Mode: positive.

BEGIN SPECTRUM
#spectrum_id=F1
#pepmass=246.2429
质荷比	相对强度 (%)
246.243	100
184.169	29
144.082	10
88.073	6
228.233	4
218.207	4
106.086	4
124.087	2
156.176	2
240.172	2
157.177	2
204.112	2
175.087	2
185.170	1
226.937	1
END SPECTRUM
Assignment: The ion is C14H32NO2+. This scan alone may not settle the call. (p = 0.95). tR 188 s.
Annotated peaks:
106.086 C4H12NO2+
184.169 C11H22NO+
228.233 C14H30NO+
246.243 C14H32NO2+ precursor
Ranked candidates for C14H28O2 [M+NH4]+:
Myristic acid, CCCCCCCCCCCCCC(=O)O, p=0.30
something else, p=0.70

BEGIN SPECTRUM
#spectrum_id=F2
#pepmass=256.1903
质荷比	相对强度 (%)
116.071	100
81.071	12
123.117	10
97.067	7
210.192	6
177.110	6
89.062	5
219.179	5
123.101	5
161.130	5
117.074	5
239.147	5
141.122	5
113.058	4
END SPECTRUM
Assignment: Ion C14H26NO3+, likely [M+H]+ of C14H25NO3; structure open. Class: Carboxylic acids and derivatives. (p = 0.86). tR 199 s.
Annotated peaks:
81.071 C6H9+
116.071 C5H10NO2+
123.117 C9H15+

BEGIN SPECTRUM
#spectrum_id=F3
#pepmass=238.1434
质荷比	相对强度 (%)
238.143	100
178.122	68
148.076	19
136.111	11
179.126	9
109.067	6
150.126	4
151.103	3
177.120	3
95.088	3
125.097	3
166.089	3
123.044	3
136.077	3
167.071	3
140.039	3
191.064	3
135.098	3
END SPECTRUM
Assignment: Ion C13H20NO3+, likely [M+H]+ of C13H19NO3; structure open. This scan alone may not settle the call. (p = 0.79). tR 191 s.
Annotated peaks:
123.044 C7H7O2+
125.097 C8H13O+
136.111 C9H14N+
148.076 C9H10NO+
167.071 C9H11O3+
178.122 C11H16NO+
238.143 C13H20NO3+ precursor

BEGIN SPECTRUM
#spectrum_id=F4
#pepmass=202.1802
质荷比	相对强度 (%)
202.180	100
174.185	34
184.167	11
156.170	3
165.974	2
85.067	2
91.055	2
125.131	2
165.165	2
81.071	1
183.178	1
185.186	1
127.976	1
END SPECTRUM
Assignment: Ion C11H24NO2+, likely [M+H]+ of C11H23NO2; structure open. This scan alone may not settle the call. (p = 0.88). tR 185 s.
Annotated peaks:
91.055 C7H7+
174.185 C10H24NO+
202.180 C11H24NO2+ precursor

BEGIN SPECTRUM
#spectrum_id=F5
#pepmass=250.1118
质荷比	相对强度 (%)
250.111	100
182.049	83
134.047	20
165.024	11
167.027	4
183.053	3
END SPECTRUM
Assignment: Tentative composition C11H16N5S+. This scan alone may not settle the call. (p = 0.70). tR 185 s.
Annotated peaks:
134.047 C5H4N5+
165.024 C6H5N4S+
182.049 C6H8N5S+
250.111 C11H16N5S+ precursor
Ranked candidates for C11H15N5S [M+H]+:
N-(3-methylbut-2-enyl)-2-methylsulfanyl-7H-purin-6-amine, CSc1nc(NCC=C(C)C)c2[nH]cnc2n1, p=0.26
something else, p=0.74

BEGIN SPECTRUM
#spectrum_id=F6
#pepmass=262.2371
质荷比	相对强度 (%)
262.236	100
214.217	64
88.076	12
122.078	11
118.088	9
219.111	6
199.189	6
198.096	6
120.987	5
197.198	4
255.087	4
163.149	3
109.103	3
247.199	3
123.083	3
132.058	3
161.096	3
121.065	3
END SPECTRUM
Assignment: Tentative composition C14H32NO3+. This scan alone may not settle the call. (p = 0.77). tR 193 s.
Annotated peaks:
88.076 C4H10NO+
163.149 C12H19+
214.217 C13H28NO+
262.236 C14H32NO3+ precursor

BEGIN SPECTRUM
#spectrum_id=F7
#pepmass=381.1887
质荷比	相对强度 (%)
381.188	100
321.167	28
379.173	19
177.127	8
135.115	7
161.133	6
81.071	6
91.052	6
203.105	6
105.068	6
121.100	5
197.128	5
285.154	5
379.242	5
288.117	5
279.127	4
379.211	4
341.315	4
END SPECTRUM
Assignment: Tentative composition C18H30NaO7+. tR 188 s.

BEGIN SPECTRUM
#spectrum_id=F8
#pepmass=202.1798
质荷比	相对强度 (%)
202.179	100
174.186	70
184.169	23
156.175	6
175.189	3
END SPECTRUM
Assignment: Ion C11H24NO2+, likely [M+H]+ of C11H23NO2; structure open. This scan alone may not settle the call. (p = 0.88). tR 188 s.
Annotated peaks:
156.175 C10H22N+
174.186 C10H24NO+
184.169 C11H22NO+
202.179 C11H24NO2+ precursor

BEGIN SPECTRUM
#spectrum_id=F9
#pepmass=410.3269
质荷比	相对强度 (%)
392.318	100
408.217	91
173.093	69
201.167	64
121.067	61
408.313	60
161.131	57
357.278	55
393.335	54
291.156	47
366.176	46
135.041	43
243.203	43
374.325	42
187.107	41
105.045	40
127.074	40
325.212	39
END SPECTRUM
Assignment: Tentative composition C24H44NO4+. Some main peaks are unassigned, so the spectrum may be mixed. tR 200 s.

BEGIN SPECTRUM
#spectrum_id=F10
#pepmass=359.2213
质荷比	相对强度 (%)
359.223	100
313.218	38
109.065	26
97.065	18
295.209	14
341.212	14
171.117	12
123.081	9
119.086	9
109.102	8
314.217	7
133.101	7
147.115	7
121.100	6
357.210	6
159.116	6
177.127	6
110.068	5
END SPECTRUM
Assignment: Ion C22H31O4+, likely [M+H]+ of C22H30O4; structure open. Class: Steroids and steroid derivatives. (p = 0.95). tR 186 s.
Annotated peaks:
97.065 C6H9O+
109.065 C7H9O+
109.102 C8H13+
119.086 C9H11+
123.081 C8H11O+
133.101 C10H13+
159.116 C12H15+
171.117 C13H15+
177.127 C12H17O+
341.212 C22H29O3+
359.223 C22H31O4+ precursor
Ranked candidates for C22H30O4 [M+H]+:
CC(=O)C1(OC=O)CCC2C3CCC4=CC(=O)CCC4(C)C3CCC21C, p=0.04
CC1CC2C3CCC4=CC(=O)CCC4(C)C3CCC2(C)C1C(=O)C(=O)O, p=0.04
3-hydroxy-9-oxo-9,10-seco-23,24-bisnor-1,3,5-cholatrienoate, Cc1ccc(O)cc1CCC1C(=O)CCC2(C)C(C(C)C(=O)O)CCC12, p=0.03
CC(C(=O)O)C1CCC2C3CCC4=CC(=O)CCC4(C)C3CC(=O)C12C (in silico), p=0.03
something else, p=0.86

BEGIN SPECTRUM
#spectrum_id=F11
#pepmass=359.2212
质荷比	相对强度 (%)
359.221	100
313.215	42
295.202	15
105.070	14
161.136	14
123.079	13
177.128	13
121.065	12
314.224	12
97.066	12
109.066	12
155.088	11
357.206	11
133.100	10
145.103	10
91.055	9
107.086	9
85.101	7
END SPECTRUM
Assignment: The ion is C22H31O4+. tR 187 s.

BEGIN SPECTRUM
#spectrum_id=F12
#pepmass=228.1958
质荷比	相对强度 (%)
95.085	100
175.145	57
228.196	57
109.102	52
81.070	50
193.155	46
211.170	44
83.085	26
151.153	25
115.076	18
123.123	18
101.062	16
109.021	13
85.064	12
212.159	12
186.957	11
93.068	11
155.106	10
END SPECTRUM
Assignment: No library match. No formula scored well. Mass differences fit NH3 to 211.170. Small ions: 115.076 C6H11O2+, 95.085 C7H11+, 83.085 C6H11+, 81.070 C6H9+. tR 189 s.

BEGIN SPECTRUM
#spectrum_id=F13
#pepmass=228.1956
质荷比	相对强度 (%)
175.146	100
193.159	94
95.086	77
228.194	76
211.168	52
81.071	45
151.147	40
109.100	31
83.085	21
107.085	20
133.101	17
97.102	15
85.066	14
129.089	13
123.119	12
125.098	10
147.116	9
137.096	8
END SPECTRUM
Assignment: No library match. No formula scored well. Mass differences fit NH3 to 211.168, H2O + NH3 to 193.159. Small ions: 97.102 C7H13+, 95.086 C7H11+, 83.085 C6H11+. tR 190 s.

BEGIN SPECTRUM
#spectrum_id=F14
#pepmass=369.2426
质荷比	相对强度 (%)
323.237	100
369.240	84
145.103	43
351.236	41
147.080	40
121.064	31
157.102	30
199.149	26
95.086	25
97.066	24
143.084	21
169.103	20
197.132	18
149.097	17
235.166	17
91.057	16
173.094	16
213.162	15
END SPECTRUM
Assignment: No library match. No formula scored well. Mass differences fit CH2O2 to 323.237. Small ions: 149.097 C10H13O+, 95.086 C7H11+. tR 201 s.

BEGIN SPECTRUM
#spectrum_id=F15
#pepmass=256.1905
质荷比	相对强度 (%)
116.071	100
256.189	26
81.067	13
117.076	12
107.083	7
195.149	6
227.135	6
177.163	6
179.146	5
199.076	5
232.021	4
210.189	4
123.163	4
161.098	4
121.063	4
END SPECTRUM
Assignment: Ion C14H26NO3+, likely [M+H]+ of C14H25NO3; structure open. Class: Carboxylic acids and derivatives. (p = 0.76). tR 200 s.
Annotated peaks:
116.071 C5H10NO2+
177.163 C13H21+
256.189 C14H26NO3+ precursor

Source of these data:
Organism: Homo sapiens
Mass spectrometer: maXis
Extract: 90% ethanol
Material: feces (swab extract)
Dataset: AMG 500 09202016
